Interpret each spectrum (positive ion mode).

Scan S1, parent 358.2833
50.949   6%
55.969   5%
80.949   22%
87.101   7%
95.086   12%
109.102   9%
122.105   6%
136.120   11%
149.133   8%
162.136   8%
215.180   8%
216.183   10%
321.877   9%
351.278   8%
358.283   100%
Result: By mass alone: 149.133 C11H17+, 109.102 C8H13+, 95.086 C7H11+. Formula: undetermined. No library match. Eluted at 1.1 min.

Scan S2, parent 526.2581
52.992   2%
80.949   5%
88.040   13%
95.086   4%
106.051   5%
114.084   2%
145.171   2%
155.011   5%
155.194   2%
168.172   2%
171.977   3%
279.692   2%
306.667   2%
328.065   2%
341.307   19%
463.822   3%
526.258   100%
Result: By mass alone: 145.171 C8H21N2+, 106.051 C3H8NO3+, 95.086 C7H11+, 88.040 C3H6NO2+. Candidate ion formulas, none certain: C26H41NO8P+ 0.15. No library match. Eluted at 3.5 min.

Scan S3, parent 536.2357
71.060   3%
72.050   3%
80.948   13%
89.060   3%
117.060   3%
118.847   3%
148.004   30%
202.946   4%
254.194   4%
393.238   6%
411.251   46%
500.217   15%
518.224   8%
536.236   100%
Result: Precursor loses 2 H2O to 500.217. By mass alone: 89.060 C4H9O2+. Formula: undetermined. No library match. Eluted at 4.0 min.

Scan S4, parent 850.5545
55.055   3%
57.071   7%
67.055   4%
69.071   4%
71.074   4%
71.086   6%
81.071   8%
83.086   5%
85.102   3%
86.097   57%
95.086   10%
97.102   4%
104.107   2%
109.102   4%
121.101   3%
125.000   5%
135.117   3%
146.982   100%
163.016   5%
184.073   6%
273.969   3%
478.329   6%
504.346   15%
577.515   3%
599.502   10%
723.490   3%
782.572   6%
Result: By mass alone: 95.086 C7H11+, 86.097 C5H12N+, 83.086 C6H11+, 81.071 C6H9+, 71.086 C5H11+, 57.071 C4H9+. Formula: undetermined. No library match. Eluted at 5.2 min.

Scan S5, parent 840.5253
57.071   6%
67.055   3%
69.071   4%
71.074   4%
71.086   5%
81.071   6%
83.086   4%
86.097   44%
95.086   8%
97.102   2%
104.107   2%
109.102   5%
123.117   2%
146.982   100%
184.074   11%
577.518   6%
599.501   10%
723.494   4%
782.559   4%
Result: By mass alone: 95.086 C7H11+, 86.097 C5H12N+, 81.071 C6H9+, 57.071 C4H9+. Formula: undetermined. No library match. Eluted at 5.2 min.

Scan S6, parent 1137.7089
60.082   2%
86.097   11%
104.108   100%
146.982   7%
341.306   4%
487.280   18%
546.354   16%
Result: By mass alone: 104.108 C5H14NO+, 86.097 C5H12N+. Formula: undetermined. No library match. Eluted at 5.4 min.

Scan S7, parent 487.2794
57.034   1%
57.071   6% <C4H9+>
67.055   1%
69.071   1%
71.086   6% <C5H11+>
81.071   2% <C6H9+>
83.086   1%
85.102   3% <C6H13+>
95.086   4% <C7H11+>
97.102   2% <C7H13+>
109.102   3% <C8H13+>
146.982   47% <C2H5NaO4P+>
176.993   3% <C3H7NaO5P+>
188.008   1%
341.305   20% <C21H41O3+>
443.256   2%
487.281   100% <C23H45NaO7P+ (precursor)>
Result: Likely formula C23H45O7P ([M+Na]+, ion C23H45NaO7P+). Class: Glycerophospholipids. Eluted at 5.4 min.
Possible structures for C23H45O7P [M+Na]+ (probability): CCCCCCCCCCCCCCCCCC(=O)OCC(O)COP1(=O)OCCO1 (in silico) (0.19); none of these (0.81)

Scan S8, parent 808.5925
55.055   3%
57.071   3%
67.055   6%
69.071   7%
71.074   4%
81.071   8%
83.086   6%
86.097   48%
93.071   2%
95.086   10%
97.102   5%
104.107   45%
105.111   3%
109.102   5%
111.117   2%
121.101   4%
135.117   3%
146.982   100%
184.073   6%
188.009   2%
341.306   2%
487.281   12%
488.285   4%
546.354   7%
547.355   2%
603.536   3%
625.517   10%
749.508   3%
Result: By mass alone: 109.102 C8H13+, 104.107 C5H14NO+, 95.086 C7H11+, 86.097 C5H12N+, 83.086 C6H11+, 81.071 C6H9+, 69.071 C5H9+, 67.055 C5H7+. Formula: undetermined. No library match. Eluted at 5.4 min.

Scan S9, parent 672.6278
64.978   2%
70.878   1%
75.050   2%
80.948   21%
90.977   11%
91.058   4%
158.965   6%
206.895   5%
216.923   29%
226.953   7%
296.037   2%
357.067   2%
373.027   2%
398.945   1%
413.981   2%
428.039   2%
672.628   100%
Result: Likely inorganic or metal-containing ion. Eluted at 6.0 min.

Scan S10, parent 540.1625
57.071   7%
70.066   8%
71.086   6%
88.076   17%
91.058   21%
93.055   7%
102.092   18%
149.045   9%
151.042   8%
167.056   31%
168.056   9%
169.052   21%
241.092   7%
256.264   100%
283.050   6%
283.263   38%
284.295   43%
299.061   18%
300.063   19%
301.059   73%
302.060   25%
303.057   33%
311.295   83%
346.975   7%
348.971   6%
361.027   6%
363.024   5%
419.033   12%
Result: By mass alone: 168.056 C10H6N3+, 102.092 C5H12NO+, 93.055 C3H9O3+, 88.076 C4H10NO+, 71.086 C5H11+, 70.066 C4H8N+, 57.071 C4H9+. Formula: undetermined. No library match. Eluted at 6.2 min.

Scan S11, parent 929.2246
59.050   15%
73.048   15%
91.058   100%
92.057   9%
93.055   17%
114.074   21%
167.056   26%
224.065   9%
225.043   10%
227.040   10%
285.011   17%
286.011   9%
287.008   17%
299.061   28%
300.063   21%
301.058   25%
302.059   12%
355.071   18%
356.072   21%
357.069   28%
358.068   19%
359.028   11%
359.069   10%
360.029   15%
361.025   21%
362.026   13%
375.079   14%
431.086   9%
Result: By mass alone: 93.055 C3H9O3+, 59.050 C3H7O+. Formula: undetermined. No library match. Eluted at 6.2 min.

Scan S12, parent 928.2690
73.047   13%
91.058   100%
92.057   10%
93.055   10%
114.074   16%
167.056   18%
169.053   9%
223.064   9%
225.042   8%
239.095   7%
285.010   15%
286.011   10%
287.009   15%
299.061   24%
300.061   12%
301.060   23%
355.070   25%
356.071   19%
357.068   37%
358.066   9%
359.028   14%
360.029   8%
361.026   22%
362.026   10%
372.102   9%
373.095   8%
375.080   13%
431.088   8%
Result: By mass alone: 93.055 C3H9O3+. Formula: undetermined. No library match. Eluted at 6.3 min.

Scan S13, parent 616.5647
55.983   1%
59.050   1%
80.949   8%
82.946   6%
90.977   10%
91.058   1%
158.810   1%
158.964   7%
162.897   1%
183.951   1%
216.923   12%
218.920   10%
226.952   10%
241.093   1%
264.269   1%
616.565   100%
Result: Likely inorganic or metal-containing ion. Eluted at 6.5 min.

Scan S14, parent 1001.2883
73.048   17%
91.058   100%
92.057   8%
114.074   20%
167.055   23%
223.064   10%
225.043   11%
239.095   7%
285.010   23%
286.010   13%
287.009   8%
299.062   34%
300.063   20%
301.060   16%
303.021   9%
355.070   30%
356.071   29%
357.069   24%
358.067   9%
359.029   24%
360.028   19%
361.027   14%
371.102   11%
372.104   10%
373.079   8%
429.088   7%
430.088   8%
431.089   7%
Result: Formula: undetermined. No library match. Eluted at 6.5 min.

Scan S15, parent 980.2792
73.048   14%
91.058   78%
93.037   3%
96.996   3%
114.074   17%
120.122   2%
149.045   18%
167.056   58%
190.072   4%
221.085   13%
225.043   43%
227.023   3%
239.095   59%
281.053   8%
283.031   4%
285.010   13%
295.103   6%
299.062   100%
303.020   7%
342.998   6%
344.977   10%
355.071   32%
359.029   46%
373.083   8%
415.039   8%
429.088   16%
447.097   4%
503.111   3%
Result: Likely siloxane background ion. Eluted at 6.8 min.

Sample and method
MS platform: Q Exactive
Sample: run type: blank
Title: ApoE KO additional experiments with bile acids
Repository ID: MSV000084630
